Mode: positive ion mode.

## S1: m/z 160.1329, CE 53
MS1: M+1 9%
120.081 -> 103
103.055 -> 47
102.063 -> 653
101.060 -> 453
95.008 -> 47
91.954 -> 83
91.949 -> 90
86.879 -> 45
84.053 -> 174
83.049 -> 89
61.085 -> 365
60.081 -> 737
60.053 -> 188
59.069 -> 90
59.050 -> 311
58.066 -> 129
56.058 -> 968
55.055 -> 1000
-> The ion is C8H18NO2+. Retention time: 8.0 min.

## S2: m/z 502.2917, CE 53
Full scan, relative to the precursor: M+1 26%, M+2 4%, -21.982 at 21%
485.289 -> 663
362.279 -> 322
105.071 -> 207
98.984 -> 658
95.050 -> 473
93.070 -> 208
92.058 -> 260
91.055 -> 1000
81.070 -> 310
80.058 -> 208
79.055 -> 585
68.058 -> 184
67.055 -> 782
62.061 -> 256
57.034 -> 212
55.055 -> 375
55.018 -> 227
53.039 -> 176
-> A weak lead: LPE 18:1, C23H46NO7P, [M+Na]+. Another ion of the same compound would help confirm this. Retention time: 8.0 min.
Peaks:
53.039 = C4H5+
55.018 = C3H3O+
55.055 = C4H7+
57.034 = C3H5O+
62.061 = C2H8NO+
67.055 = C5H7+
79.055 = C6H7+
81.070 = C6H9+
91.055 = C7H7+
93.070 = C7H9+
95.050 = C6H7O+
105.071 = C8H9+

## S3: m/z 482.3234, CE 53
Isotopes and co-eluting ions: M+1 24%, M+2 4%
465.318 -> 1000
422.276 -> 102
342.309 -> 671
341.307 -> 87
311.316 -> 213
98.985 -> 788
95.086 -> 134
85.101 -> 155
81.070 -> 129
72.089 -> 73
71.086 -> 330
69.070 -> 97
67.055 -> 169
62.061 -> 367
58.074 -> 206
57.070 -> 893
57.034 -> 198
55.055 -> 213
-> The ion is C23H49NO7P+. Class: Glycerophospholipids. Retention time: 8.0 min.
Peaks:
55.055 = C4H7+
57.034 = C3H5O+
57.070 = C4H9+
62.061 = C2H8NO+
67.055 = C5H7+
69.070 = C5H9+
71.086 = C5H11+
81.070 = C6H9+
85.101 = C6H13+
95.086 = C7H11+
98.985 = H4O4P+

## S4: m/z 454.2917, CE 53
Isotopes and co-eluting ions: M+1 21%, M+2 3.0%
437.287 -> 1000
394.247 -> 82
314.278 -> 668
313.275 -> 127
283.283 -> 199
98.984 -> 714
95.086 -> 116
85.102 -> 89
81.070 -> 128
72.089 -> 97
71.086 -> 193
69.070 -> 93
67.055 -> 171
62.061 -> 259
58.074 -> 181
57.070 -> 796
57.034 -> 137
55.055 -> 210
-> The ion is C21H45NO7P+. Retention time: 8.1 min.
Peaks:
55.055 = C4H7+
57.034 = C3H5O+
57.070 = C4H9+
62.061 = C2H8NO+
67.055 = C5H7+
69.070 = C5H9+
71.086 = C5H11+
81.070 = C6H9+
85.102 = C6H13+
95.086 = C7H11+
98.984 = H4O4P+
313.275 = C19H37O3+

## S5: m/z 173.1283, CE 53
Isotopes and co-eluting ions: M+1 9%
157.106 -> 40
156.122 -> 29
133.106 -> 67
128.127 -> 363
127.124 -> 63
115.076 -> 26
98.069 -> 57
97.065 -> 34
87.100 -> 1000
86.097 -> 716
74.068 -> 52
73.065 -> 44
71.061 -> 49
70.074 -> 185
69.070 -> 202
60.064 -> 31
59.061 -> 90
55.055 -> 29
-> Ion C8H17N2O2+, likely [M+H]+ of C8H16N2O2; structure open. Much of the strong signal is not assigned to this ion. Retention time: 8.1 min.

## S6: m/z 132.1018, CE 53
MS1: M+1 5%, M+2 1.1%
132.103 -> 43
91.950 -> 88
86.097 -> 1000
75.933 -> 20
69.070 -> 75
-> Ion C6H14NO2+, likely [M+H]+ of C6H13NO2; structure open. Class: Carboxylic acids and derivatives. Retention time: 8.3 min.
Possible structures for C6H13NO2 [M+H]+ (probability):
Norleucine, CCCCC(N)C(=O)O: 30%
Leucine, CC(C)CC(N)C(=O)O: 13%
Isoleucine, CCC(C)C(N)C(=O)O: 3%
not listed: 54%
Peaks:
69.070 = C5H9+ (CH5NO2 lost)
86.097 = C5H12N+ (CH2O2 lost)
132.103 = C6H14NO2+ precursor

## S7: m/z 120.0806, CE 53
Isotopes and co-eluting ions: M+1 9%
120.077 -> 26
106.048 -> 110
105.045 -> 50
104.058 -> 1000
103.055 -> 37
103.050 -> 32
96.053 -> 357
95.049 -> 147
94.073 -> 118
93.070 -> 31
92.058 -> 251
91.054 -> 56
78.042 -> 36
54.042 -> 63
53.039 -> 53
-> The ion is C8H10N+. May be an in-source fragment. Much of the strong signal is not assigned to this ion. Retention time: 8.4 min.

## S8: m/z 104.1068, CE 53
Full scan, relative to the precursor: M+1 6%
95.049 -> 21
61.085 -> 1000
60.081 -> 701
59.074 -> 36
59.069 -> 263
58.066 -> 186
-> Best structure, with high confidence: Choline, C[N+](C)(C)CCO (C5H14NO, [M]+). Much of the strong signal is not assigned to this ion. Retention time: 8.4 min.

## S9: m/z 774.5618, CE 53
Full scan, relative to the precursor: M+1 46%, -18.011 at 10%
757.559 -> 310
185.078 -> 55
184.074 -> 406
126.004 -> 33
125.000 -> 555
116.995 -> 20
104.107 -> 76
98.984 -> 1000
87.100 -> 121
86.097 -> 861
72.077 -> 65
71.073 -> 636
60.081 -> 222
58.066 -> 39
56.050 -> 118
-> A weak lead: PC 34:2;O, C42H80NO9P, [M+H]+. Retention time: 8.5 min.
Peaks:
56.050 = C3H6N+
60.081 = C3H10N+
86.097 = C5H12N+
98.984 = H4O4P+
104.107 = C5H14NO+
125.000 = C2H6O4P+
184.074 = C5H15NO4P+

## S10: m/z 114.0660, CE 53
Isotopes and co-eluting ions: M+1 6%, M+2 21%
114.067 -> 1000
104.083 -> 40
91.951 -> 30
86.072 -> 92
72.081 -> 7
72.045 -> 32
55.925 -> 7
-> The ion is C4H8N3O+. A better scan would help confirm this. Retention time: 8.6 min.
Possible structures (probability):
Creatinine, Cn1cc(O)nc1N as [M+H]+: 12%
Creatine, CN(CC(=O)O)C(=N)N as [M+H-H2O]+: 11%
not listed: 77%
Peaks:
72.045 = C3H6NO+ (CH2N2 lost)
86.072 = C3H8N3+ (CO lost)
114.067 = C4H8N3O+ precursor

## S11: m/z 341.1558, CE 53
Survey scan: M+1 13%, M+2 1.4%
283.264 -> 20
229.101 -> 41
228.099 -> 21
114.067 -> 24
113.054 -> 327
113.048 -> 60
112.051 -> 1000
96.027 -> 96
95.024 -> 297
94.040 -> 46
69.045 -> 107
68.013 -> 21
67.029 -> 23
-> No annotation. Retention time: 8.7 min.

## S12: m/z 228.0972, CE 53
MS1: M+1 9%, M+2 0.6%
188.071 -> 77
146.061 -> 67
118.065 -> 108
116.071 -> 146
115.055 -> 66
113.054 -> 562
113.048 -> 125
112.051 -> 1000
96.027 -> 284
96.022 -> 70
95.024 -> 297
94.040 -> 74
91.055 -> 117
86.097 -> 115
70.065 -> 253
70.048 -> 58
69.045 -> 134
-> [M+H]+ of C9H13N3O4; best candidate, uncertain: Deoxycytidine, N=c1ccn(C2CC(O)C(CO)O2)c(O)n1. Retention time: 8.7 min.
Possible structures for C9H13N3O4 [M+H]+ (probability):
Deoxycytidine, N=c1ccn(C2CC(O)C(CO)O2)c(O)n1: 59%
Pentopyranine-C, N=c1ccn(C2OCC(O)CC2O)c(O)n1: 4%
CC1OC(n2ccc(N)nc2=O)C(O)C1O: 4%
not listed: 33%
Peaks:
69.045 = C3H5N2+
70.065 = C4H8N+
86.097 = C5H12N+
91.055 = C7H7+
94.040 = C4H4N3+
95.024 = C4H3N2O+
112.051 = C4H6N3O+
116.071 = C5H10NO2+
118.065 = C8H8N+

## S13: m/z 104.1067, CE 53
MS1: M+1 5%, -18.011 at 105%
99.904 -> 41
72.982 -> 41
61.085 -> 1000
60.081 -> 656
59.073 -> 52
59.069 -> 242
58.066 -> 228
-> Best structure, with high confidence: Choline, C[N+](C)(C)CCO (C5H14NO, [M]+). Much of the strong signal is not assigned to this ion. Retention time: 8.8 min.

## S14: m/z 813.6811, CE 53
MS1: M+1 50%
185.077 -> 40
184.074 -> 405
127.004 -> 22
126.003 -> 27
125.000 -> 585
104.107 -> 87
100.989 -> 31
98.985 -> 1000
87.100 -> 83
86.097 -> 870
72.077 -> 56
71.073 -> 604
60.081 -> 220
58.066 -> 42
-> [M+H]+ of SM 42:2;O2, C47H93N2O6P. A better scan would help confirm this. Retention time: 8.8 min.
Peaks:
58.066 = C3H8N+
60.081 = C3H10N+
86.097 = C5H12N+
98.985 = H4O4P+
104.107 = C5H14NO+
125.000 = C2H6O4P+
184.074 = C5H15NO4P+

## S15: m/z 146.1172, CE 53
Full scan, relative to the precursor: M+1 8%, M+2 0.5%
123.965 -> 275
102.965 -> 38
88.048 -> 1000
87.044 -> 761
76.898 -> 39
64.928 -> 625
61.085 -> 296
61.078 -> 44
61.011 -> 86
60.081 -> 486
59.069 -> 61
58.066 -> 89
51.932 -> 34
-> The ion is C7H16NO2+. Much of the strong signal is not assigned to this ion. Retention time: 8.8 min.

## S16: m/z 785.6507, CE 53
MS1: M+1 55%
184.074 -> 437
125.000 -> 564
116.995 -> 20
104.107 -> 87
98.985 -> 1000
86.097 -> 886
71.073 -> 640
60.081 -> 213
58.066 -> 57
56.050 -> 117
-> Likely the lipid SM 40:2;O2 (C45H90N2O6P, [M]+). Retention time: 8.9 min.
Peaks:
56.050 = C3H6N+
58.066 = C3H8N+
60.081 = C3H10N+
86.097 = C5H12N+
98.985 = H4O4P+
104.107 = C5H14NO+
125.000 = C2H6O4P+
184.074 = C5H15NO4P+

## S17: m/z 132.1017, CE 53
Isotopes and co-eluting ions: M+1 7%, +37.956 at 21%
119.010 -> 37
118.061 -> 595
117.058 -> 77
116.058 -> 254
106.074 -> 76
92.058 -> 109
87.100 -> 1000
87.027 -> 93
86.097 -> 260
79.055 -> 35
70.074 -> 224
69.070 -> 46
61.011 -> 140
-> Ion C6H14NO2+, likely [M+H]+ of C6H13NO2; structure open. Much of the strong signal is not assigned to this ion. Retention time: 8.9 min.

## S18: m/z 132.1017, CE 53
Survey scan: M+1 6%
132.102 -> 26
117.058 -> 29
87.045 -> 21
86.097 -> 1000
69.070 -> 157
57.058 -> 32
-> [M+H]+ of C6H13NO2; a weak lead is Isoleucine, CCC(C)C(N)C(=O)O or something close to it. Class: Carboxylic acids and derivatives. Retention time: 9.1 min.
Possible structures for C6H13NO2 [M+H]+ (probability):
Isoleucine, CCC(C)C(N)C(=O)O: 26%
Leucine, CC(C)CC(N)C(=O)O: 9%
Norleucine, CCCCC(N)C(=O)O: 3%
not listed: 62%
Peaks:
69.070 = C5H9+ (CH5NO2 lost)
86.097 = C5H12N+ (CH2O2 lost)
132.102 = C6H14NO2+ precursor

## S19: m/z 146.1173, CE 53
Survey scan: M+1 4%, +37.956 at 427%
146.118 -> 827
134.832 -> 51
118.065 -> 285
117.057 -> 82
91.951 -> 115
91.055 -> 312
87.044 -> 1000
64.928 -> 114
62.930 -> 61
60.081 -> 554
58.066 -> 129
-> Tentative composition C7H16NO2+. The call may need more than this one scan. Retention time: 9.1 min.
Possible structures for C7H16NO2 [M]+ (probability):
Deoxycarnitine, C[N+](C)(C)CCCC(=O)O: 48%
Acetylcholine, CC(=O)OCC[N+](C)(C)C: 11%
not listed: 41%
Peaks:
58.066 = C3H8N+ (C4H8O2 lost)
60.081 = C3H10N+ (C4H6O2 lost)
87.044 = C4H7O2+ (C3H9N lost)
146.118 = C7H16NO2+ precursor

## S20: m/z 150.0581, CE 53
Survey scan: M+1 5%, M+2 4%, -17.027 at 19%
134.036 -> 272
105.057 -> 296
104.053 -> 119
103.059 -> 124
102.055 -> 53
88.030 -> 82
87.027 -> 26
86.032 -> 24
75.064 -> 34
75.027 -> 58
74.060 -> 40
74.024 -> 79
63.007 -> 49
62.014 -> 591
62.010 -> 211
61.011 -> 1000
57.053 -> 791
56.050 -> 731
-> [M+H]+ of C5H11NO2S, probably Methionine, CSCCC(N)C(=O)O. Class: Carboxylic acids and derivatives. Retention time: 9.2 min.
Possible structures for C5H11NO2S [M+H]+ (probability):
Methionine, CSCCC(N)C(=O)O: 85%
not listed: 15%
Peaks:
56.050 = C3H6N+ (C2H6O2S lost)
61.011 = C2H5S+ (C3H7NO2 lost)
74.024 = C2H4NO2+ (C3H8S lost)
75.027 = C3H7S+ (C2H5NO2 lost)
102.055 = C4H8NO2+ (CH4S lost)
104.053 = C4H10NS+ (CH2O2 lost)

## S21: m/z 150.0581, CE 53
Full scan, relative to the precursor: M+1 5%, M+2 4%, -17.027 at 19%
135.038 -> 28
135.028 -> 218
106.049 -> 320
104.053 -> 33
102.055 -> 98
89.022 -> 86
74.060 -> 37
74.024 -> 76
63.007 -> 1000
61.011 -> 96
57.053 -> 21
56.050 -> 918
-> The ion is C5H12NO2S+. Much of the strong signal is not assigned to this ion. Retention time: 9.2 min.

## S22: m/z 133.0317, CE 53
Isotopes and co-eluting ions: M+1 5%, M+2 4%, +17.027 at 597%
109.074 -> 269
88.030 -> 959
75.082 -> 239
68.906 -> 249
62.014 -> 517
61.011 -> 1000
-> The ion is C5H9O2S+. Another ion of the same compound would help confirm this. Much of the strong signal is not assigned to this ion. Retention time: 9.3 min.

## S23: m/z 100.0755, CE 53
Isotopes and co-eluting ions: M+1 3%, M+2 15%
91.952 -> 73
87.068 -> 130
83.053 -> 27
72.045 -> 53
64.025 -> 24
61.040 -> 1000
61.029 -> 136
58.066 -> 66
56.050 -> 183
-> The ion is C5H10NO+. Much of the strong signal is not assigned to this ion. Retention time: 9.3 min.

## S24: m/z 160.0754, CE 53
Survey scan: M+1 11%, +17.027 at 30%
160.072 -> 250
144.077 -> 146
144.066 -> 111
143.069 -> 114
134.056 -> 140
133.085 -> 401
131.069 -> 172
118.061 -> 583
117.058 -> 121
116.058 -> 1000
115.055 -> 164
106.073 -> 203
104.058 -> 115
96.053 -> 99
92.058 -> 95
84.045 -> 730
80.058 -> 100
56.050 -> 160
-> Tentative composition C10H10NO+. Much of the strong signal is not assigned to this ion. Retention time: 9.4 min.

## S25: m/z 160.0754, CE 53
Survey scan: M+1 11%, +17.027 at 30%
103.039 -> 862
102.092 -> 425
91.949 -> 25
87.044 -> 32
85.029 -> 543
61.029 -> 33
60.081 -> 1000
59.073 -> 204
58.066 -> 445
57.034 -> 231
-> Tentative composition C10H10NO+. A better scan would help confirm this. Retention time: 9.4 min.

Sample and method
Organism: Rattus norvegicus
Acquired on: Thermo Q Exactive Orbitrap
Study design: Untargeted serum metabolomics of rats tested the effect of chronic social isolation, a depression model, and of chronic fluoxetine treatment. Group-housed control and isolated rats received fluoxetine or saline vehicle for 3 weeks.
Dose: 15 mg/kg/day
Treatment: fluoxetine
Material: serum
Health: control (group housed)
Time: 3 weeks treatment
Study: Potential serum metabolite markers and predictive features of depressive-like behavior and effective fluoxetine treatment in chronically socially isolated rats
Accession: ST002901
